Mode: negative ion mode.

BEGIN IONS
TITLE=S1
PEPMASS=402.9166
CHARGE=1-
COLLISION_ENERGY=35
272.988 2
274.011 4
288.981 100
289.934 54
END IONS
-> Reads as inorganic or metal-containing ion. Estimated probability 0.80. Retention 600 s.

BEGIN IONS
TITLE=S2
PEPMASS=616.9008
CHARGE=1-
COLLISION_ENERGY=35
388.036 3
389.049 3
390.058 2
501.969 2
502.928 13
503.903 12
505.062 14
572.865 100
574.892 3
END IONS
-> Reads as inorganic or metal-containing ion. This scan alone may not settle the call. Estimated probability 0.78. Retention 610 s.

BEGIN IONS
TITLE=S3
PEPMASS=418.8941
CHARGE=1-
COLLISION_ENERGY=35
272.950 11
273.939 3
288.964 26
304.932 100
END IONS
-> Reads as inorganic or metal-containing ion. Estimated probability 0.65. Retention 612 s.

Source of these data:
Listed for the study as a whole: Petroselinum crispum, blank sample
MS platform: LTQ-FT (Thermo Fisher Scientific)
This injection: tissue: shoot; organism: Petroselinum crispum; treatment: cultivation shelf grown
Dataset: LC-MS analysis of parsley
Repository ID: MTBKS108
